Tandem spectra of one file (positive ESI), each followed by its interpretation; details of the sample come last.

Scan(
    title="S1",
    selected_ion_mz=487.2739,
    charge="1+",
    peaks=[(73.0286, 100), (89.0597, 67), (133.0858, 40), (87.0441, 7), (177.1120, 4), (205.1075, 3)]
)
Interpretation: Main product ions: 133.0858 C6H13O3+, 89.0597 C4H9O2+, 87.0441 C4H7O2+, 73.0286 C3H5O2+. Tentative composition C21H43O12+. Confidence 0.54. RT = 0.6 min.
Candidates for C21H42O12 [M+H]+, with the chance of each: O=COCCOCCOCCOCCOCCOCCOCCOCCOCCOCCO (in silico) 14%; other 86%

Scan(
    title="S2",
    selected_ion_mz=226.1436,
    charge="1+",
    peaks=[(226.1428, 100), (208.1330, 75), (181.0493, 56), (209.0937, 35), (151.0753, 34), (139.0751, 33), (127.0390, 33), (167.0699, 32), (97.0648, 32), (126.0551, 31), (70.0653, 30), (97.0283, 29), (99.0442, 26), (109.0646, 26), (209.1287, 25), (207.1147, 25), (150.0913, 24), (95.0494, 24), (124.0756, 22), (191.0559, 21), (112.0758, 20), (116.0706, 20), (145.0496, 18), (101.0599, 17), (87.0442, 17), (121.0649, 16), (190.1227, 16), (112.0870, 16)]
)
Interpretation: Losses from the precursor: H2O to 208.1330, 2 H2O to 190.1227, C3H9N to 167.0699. Small ions: 127.0390 C6H7O3+, 126.0551 C6H8NO2+, 99.0442 C5H7O2+, 95.0494 C6H7O+, 70.0653 C4H8N+. Often a marker: 70.0653 (proline immonium); isomers are possible. Formula: undetermined. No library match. RT = 0.5 min

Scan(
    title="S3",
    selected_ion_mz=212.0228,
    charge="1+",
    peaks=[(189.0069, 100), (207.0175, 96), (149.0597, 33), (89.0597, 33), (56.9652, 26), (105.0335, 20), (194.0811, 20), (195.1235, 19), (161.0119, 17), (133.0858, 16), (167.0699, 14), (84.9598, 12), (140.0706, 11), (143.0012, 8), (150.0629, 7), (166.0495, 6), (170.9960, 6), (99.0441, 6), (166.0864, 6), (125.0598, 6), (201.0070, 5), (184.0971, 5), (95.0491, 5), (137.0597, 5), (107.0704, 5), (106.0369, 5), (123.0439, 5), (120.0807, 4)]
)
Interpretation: Likely metal adduct ion. This scan alone may not settle the call. Confidence 0.68. RT = 0.6 min

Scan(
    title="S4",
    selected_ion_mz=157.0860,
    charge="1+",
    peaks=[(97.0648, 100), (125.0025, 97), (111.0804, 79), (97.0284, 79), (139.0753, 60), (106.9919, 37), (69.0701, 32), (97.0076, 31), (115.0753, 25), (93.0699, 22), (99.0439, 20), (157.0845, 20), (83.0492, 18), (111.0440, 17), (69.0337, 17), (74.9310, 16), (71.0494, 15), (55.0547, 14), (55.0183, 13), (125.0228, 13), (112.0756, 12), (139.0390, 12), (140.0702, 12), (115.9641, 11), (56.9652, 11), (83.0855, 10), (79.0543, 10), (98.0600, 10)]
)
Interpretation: Losses from the precursor: H2O to 139.0753, C2H2O to 115.0753, CH2O2 to 111.0804, C2H4O2 to 97.0648. Likely formula C8H12O3 ([M+H]+, ion C8H13O3+). Confidence 0.85. RT = 0.5 min

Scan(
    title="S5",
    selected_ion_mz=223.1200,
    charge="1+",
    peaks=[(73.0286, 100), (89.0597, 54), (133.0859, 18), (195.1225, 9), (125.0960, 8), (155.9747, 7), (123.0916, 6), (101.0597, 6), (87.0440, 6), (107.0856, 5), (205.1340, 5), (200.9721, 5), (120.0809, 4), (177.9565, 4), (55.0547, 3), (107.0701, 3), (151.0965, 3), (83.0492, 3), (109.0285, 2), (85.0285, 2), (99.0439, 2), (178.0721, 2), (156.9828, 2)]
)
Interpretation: Small ions: 123.0916 C7H11N2+, 107.0856 C8H11+, 89.0597 C4H9O2+, 87.0440 C4H7O2+, 73.0286 C3H5O2+. Often a marker: 89.0597 (polyethylene glycol unit); isomers are possible. Formula: undetermined. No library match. RT = 0.4 min

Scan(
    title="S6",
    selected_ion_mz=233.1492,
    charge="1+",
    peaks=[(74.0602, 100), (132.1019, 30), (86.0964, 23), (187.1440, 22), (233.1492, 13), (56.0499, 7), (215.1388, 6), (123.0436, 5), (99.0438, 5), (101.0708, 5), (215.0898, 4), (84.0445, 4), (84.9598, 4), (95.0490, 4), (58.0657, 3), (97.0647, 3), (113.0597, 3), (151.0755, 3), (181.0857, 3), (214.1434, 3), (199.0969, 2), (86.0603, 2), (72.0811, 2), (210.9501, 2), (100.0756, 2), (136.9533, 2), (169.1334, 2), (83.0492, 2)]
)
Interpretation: Losses from the precursor: CH2O2 to 187.1440. Fragments: 132.1019 C6H14NO2+, 86.0964 C5H12N+, 74.0602 C3H8NO+. Likely formula C10H20N2O4 ([M+H]+, ion C10H21N2O4+). Likely class: Carboxylic acids and derivatives. Confidence 0.96. RT = 0.5 min.
Candidates for C10H20N2O4 [M+H]+, with the chance of each: Threonylleucine, CC(C)CC(NC(=O)C(N)C(C)O)C(=O)O 30%; Thr-Ile, CCC(C)C(NC(=O)C(N)C(C)O)C(=O)O 10%; other 60%

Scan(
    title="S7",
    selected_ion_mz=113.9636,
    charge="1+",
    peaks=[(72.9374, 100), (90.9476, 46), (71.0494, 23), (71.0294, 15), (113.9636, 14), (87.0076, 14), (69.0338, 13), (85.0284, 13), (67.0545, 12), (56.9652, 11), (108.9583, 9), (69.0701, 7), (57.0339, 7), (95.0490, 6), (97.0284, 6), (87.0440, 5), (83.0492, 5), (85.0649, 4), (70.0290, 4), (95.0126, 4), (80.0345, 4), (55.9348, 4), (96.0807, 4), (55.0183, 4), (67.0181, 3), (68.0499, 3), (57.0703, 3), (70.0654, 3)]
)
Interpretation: Probably not a sample metabolite as such: iron adduct ion, FeC2H4NO+. Confidence 0.97. RT = 0.5 min

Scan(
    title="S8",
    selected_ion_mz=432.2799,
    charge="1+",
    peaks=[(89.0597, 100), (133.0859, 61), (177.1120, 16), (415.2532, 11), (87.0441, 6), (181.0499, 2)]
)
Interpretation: Losses from the precursor: NH3 to 415.2532. [M+NH4]+ of C18H38O10, probably Nonaethylene glycol, OCCOCCOCCOCCOCCOCCOCCOCCOCCO. Likely class: Organooxygen compounds. Confidence 0.88. RT = 0.4 min.
Candidates for C18H38O10 [M+NH4]+, with the chance of each: Nonaethylene glycol, OCCOCCOCCOCCOCCOCCOCCOCCOCCO 88%; other 12%

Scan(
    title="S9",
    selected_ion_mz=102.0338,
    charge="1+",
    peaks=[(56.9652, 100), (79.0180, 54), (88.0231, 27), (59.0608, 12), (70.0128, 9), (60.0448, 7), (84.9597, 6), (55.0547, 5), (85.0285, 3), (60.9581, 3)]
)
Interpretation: Formula: undetermined. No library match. RT = 0.5 min

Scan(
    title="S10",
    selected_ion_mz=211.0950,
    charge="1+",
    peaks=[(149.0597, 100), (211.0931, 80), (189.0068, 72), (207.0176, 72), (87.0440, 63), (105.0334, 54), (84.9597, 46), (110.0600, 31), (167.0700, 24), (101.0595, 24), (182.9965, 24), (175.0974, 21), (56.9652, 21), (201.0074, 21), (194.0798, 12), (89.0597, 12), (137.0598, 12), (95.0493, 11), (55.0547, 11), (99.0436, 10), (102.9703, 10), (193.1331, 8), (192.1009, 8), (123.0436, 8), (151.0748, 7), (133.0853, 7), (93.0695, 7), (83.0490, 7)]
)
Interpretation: Small ions: 95.0493 C6H7O+, 93.0695 C7H9+, 89.0597 C4H9O2+, 87.0440 C4H7O2+, 55.0547 C4H7+. Formula: undetermined. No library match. RT = 0.5 min

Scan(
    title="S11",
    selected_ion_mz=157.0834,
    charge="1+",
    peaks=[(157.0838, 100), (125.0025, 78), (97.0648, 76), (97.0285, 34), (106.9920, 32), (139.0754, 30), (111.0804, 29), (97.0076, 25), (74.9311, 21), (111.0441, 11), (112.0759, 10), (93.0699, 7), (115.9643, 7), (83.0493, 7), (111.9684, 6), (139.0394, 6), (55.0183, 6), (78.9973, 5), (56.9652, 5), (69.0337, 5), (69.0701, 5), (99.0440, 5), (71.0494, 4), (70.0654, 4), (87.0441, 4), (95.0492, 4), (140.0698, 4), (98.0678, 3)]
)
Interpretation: Tentative composition C6H14NaO3+. This scan alone may not settle the call. RT = 0.6 min

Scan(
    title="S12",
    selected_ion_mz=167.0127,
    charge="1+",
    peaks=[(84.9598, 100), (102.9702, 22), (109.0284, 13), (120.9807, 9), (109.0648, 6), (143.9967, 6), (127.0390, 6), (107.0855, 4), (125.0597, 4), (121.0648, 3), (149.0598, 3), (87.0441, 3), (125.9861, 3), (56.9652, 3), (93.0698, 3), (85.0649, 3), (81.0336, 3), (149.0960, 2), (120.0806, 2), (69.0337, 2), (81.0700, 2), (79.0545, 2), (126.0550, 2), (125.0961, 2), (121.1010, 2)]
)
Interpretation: Probably not a sample metabolite as such: calcium adduct ion, CaC5H7N2O2+. Confidence 0.61. RT = 0.6 min

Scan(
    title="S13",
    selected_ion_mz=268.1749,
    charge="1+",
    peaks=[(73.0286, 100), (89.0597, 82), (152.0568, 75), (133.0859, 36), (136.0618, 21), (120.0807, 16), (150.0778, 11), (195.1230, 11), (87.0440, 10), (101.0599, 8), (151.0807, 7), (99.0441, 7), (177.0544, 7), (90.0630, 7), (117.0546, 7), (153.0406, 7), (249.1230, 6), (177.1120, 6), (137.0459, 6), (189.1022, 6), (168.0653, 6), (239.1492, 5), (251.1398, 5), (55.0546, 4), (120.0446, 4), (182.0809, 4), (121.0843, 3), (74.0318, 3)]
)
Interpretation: Likely formula C11H22O6 ([M+NH4]+, ion C11H26NO6+). This scan alone may not settle the call. Confidence 0.91. RT = 0.5 min.
Candidates for C11H22O6 [M+NH4]+, with the chance of each: CCOCCOCCOCCOCCOC=O (in silico) 9%; 3-[2-[2-[2-(2-hydroxyethoxy)ethoxy]ethoxy]ethoxy]propanal, O=CCCOCCOCCOCCOCCO 8%; 2-[2-[2-[2-(oxiran-2-ylmethoxy)ethoxy]ethoxy]ethoxy]ethanol, OCCOCCOCCOCCOCC1CO1 4%; other 79%

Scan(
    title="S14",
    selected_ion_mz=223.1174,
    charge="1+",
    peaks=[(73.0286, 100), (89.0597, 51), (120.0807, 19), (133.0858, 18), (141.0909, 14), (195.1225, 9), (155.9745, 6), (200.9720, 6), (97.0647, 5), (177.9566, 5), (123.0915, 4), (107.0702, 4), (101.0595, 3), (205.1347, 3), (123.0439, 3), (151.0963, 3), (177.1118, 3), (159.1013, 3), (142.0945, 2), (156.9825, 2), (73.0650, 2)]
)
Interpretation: Small ions: 89.0597 C4H9O2+, 73.0286 C3H5O2+. Often a marker: 89.0597 (polyethylene glycol unit); isomers are possible. Ranked ion formulas (unconfirmed): C9H19O6+ (69% of fragment height). Top candidate: [M+H]+ of C9H18O6. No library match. RT = 0.6 min

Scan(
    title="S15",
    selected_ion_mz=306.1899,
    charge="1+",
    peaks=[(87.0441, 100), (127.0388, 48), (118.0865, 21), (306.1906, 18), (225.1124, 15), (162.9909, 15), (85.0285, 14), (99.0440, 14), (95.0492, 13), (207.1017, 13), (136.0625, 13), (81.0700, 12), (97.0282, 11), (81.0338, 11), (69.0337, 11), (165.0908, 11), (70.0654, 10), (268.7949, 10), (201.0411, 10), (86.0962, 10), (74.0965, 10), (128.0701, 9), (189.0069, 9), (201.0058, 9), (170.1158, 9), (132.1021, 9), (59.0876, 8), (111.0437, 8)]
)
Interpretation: Fragments: 225.1124 C12H17O4+, 127.0388 C6H7O3+, 118.0865 C5H12NO2+, 87.0441 C4H7O2+. Tentative composition C14H28NO6+. Confidence 0.68. RT = 0.5 min.
Candidates for C14H27NO6 [M+H]+, with the chance of each: amiprilose, CN(C)CCCOC1C(C(O)CO)OC2OC(C)(C)OC21 26%; other 74%

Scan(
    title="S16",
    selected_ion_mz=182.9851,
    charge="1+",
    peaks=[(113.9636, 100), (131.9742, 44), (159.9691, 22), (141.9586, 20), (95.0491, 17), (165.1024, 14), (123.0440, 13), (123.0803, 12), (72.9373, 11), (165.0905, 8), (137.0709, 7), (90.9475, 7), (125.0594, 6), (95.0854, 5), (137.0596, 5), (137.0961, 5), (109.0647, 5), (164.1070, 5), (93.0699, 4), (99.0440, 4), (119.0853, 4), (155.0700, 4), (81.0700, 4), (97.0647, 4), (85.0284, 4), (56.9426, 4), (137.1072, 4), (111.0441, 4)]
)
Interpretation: Probably not a sample metabolite as such: iron adduct ion, FeC5H7N2O2+. This scan alone may not settle the call. Confidence 0.92. RT = 0.5 min

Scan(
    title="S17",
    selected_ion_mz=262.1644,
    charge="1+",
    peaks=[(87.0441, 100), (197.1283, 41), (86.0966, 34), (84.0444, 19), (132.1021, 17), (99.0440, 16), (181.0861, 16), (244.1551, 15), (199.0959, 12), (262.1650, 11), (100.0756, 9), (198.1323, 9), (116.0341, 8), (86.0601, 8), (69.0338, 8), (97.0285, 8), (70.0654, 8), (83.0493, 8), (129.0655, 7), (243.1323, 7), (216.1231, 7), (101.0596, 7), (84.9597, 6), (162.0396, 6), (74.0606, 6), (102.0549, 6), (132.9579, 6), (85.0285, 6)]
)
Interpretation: Losses from the precursor: H2O to 244.1551. Tentative composition C12H24NO5+. This scan alone may not settle the call. Confidence 0.81. RT = 0.5 min

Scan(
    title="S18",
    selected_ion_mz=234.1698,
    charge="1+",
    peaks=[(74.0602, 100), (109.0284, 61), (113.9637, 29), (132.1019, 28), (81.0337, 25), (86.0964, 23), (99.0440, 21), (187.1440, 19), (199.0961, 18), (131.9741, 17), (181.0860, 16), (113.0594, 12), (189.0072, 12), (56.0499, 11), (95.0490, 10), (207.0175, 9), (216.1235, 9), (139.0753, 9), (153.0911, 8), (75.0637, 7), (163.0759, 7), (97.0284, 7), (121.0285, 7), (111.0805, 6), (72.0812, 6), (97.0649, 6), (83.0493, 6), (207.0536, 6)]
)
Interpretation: Tentative composition C11H24NO4+. Confidence 0.63. RT = 0.5 min

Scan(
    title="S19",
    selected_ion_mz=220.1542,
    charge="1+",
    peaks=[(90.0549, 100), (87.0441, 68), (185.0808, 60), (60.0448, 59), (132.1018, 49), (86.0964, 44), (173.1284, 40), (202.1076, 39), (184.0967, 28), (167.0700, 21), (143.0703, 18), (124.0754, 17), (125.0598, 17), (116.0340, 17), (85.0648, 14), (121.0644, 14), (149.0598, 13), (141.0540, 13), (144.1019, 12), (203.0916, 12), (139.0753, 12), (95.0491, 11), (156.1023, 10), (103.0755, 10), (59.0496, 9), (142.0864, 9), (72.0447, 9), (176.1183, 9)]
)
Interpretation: Likely formula C10H21NO4 ([M+H]+, ion C10H22NO4+). Confidence 0.80. RT = 0.5 min

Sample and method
Source given for the study: environmental samples
Instrument: Q Exactive
Preparation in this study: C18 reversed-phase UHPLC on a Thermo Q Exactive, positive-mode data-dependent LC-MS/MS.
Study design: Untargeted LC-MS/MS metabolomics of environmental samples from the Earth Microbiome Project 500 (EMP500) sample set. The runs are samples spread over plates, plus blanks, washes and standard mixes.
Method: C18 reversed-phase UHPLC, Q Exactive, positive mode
Title: EMP 500 Metabolomics
